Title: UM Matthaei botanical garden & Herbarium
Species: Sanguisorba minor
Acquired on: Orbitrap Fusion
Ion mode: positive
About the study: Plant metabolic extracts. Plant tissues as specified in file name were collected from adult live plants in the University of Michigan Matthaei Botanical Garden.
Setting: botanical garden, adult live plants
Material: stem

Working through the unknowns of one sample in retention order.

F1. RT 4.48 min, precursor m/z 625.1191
strong (>30%): 421.0553 317.0652
medium (5-30%): 463.0660 445.0542 [C22H14NaO9+] 419.0751 393.0599 85.0289 [C4H5O2+]
weak (<5%): 129.0546 [C6H9O3+] 71.0498 [C4H7O+]
Identity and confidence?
Ion C28H26NaO15+, likely [M+Na]+ of C28H26O15; structure open. This scan alone may not settle the call.
Possible structures for C28H26O15 [M+Na]+ (probability): 0.09 O=C(OCC1OC(Oc2cc(O)c3c(c2)OC(c2cc(O)cc(O)c2)CC3=O)C(O)C(O)C1O)c1cc(O)c(O)c(O)c1 | 0.04 Eriodictyol 7-(6-galloylglucoside), O=C(OCC1OC(Oc2cc(O)c3c(c2)OC(c2ccc(O)c(O)c2)CC3=O)C(O)C(O)C1O)c1cc(O)c(O)c(O)c1 | 0.87 other

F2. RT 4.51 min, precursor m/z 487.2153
strong (>30%): 487.2114 [precursor] 325.0316 185.0419 [C6H10NaO5+]
medium (5-30%): 324.0233
Annotation?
Best ion formula, uncertain: C21H36NaO11+. This scan alone may not settle the call.
Possible structures for C21H36O11 [M+Na]+ (probability): 0.11 C=CC(C)(CCC=C(C)CO)OC1OC(COC2OCC(O)C(O)C2O)C(O)C(O)C1O | 0.03 C=CC(C)(CCC=C(C)CO)OC1OC(COC2OCC(O)(CO)C2O)C(O)C(O)C1O | 0.86 other

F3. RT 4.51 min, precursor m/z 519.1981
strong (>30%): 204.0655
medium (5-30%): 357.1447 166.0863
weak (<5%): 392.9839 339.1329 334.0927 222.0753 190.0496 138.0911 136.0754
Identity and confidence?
Losses from the precursor: C6H10O5 to 357.1447. Ranked ion formulas (unconfirmed): C25H31N2O10+ (88% of fragment height). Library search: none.

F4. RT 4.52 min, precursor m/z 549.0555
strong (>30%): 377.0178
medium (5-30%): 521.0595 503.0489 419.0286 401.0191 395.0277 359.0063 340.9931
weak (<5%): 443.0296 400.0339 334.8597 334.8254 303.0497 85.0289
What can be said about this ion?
Losses from the precursor: CO to 521.0595, CH2O2 to 503.0489. Formula: undetermined. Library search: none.

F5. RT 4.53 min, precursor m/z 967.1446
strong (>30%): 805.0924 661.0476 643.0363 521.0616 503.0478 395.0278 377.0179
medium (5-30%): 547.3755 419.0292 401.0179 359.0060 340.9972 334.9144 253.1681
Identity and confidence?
Losses from the precursor: C6H10O5 to 805.0924, C12H20O10 to 643.0363. Formula: undetermined. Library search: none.

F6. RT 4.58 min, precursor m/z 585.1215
strong (>30%): 585.1220 [precursor] 567.1115 [C26H24NaO13+ (H2O lost)]
medium (5-30%): 423.0883 [C17H20NaO11+] 347.0740 [C15H16NaO8+]
weak (<5%): 565.0426 261.0358 117.9321 108.9333
Which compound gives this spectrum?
Best ion formula, uncertain: C26H26NaO14+.

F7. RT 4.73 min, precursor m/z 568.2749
strong (>30%): 331.1534 [C19H23O5+] 221.1169 [C13H17O3+] 177.0908 [C11H13O2+] 163.0753 [C10H11O2+]
medium (5-30%): 343.1542 [C20H23O5+] 313.1435 [C19H21O4+] 311.1267 [C19H19O4+] 303.0510 [C15H11O7+] 287.1270 [C17H19O4+] 189.0906 [C12H13O2+] 161.0596 [C10H9O2+] 151.0754 [C9H11O2+] 137.0595 [C8H9O2+] 131.0487 [C9H7O+]
What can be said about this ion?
Best ion formula, uncertain: C28H42NO11+.

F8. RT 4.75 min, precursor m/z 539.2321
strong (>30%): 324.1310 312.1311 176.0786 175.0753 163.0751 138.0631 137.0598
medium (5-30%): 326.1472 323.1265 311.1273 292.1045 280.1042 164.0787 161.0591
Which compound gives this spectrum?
Best ion formula, uncertain: C26H36NO11+. The selected precursor is its M+1 isotope peak.

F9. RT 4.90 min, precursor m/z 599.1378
strong (>30%): 599.1363 [precursor]
medium (5-30%): 581.1254 [C27H26NaO13+ (H2O lost)] 423.0906 361.0884 [C16H18NaO8+] 334.9350
weak (<5%): 405.0766 350.0041 261.0350 109.9960 82.9059 75.9814 59.0789
What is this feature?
Best ion formula, uncertain: C27H28NaO14+.

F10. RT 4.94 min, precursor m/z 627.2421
strong (>30%): 627.2399 [precursor]
medium (5-30%): 399.1409 [C20H24NaO7+] 385.1252 [C19H22NaO7+] 334.9578 334.9181 303.0492 234.0862 [C11H15NaO4+•] 205.0465 [C9H10NaO4+]
weak (<5%): 423.4612 219.0620 [C10H12NaO4+] 178.0942 177.0907 [C11H13O2+] 175.0358 [C8H8NaO3+] 163.0753 [C10H11O2+]
What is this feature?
Best ion formula, uncertain: C31H40NaO12+.

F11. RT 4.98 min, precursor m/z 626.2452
strong (>30%): 221.1169 [C13H17O3+] 177.0910 [C11H13O2+] 163.0753 [C10H11O2+]
medium (5-30%): 334.9392 331.1516 137.0598 [C8H9O2+]
weak (<5%): 354.2981 328.9930 207.9510 168.1255 151.0748 124.9298 87.9306
What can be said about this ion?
Ion C29H40NO14+, likely [M+NH4]+ of C29H36O14; structure open.
Possible structures for C29H36O14 [M+NH4]+ (probability): 0.19 COc1cc(C2Oc3c(OC)cc(CCCO)cc3C2COC2OC(COC(=O)CC(=O)O)C(O)C(O)C2O)ccc1O (in silico) | 0.81 other

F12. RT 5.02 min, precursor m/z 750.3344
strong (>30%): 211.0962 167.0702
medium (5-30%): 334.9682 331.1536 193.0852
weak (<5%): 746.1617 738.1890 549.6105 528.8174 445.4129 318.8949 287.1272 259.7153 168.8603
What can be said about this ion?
Ranked ion formulas (unconfirmed): C37H52NO15+ (61% of fragment height). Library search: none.

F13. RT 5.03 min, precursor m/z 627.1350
strong (>30%): 303.0497 [C15H11O7+] 163.0388 [C9H7O3+]
medium (5-30%): 325.0913 [C15H17O8+]
weak (<5%): 334.9780 334.9363 234.0859 205.0471
Best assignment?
Tentatively O=C(C=Cc1ccc(O)c(O)c1)OCC1OC(Oc2ccc(-c3oc4cc(O)cc(O)c4c(=O)c3O)cc2O)C(O)C(O)C1O or a related isomer (C30H26O15, [M+H]+). Likely class: Flavonoids.

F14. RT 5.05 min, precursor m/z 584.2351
strong (>30%): 499.2169 [C24H35O11+ (C3H3NO2 lost)] 481.2065 [C24H33O10+] 355.1747 [C18H27O7+] 337.1642 [C18H25O6+] 311.1483 [C16H23O6+] 229.1433 [C12H21O4+] 193.1223 [C12H17O2+] 167.1067 [C10H15O2+] 165.1276 [C11H17O+] 149.0961 [C10H13O+] 127.0390 [C6H7O3+] 121.1013 [C9H13+]
medium (5-30%): 147.1169 [C11H15+] 109.0286 [C6H5O2+]
What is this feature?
Ion C27H38NO13+, likely [M+NH4]+ of C27H34O13; structure open. This scan alone may not settle the call.
Possible structures for C27H34O13 [M+NH4]+ (probability): 0.14 COc1cc(C=Cc2ccc(OC)c(O)c2)cc(OC2OC(COC3OCC(O)(CO)C3O)C(O)C(O)C2O)c1 (in silico) | 0.86 other

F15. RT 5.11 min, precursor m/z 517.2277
strong (>30%): 517.2262 [precursor]
medium (5-30%): 355.1747 [C18H27O7+] 337.1636 [C18H25O6+] 334.9884 334.9445 229.1439 [C12H21O4+] 193.1225 [C12H17O2+] 165.1276 [C11H17O+] 147.1169 [C11H15+] 127.0389 [C6H7O3+] 109.0288 [C6H5O2+] 81.0343 [C5H5O+]
weak (<5%): 499.2187 [C24H35O11+ (H2O lost)] 123.1170 [C9H15+]
Annotation?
Best ion formula, uncertain: C24H37O12+.
Possible structures for C24H36O12 [M+H]+ (probability): 0.11 CC(=O)OCC1OC(OCC=C(C)C2OCC(C)(C)CO2)C(OC(C)=O)C(OC(C)=O)C1OC(C)=O | 0.04 C=C(C(=O)CC)C(OC1OC(COC(C)=O)C(OC(C)=O)C(OC(C)=O)C1OC(C)=O)OC(C)(C)C | 0.04 CC(=O)OCC1OC(OC2C=C(C)C(O)C(O)C2C(C)C)C(OC(C)=O)C(OC(C)=O)C1OC(C)=O | 0.81 other
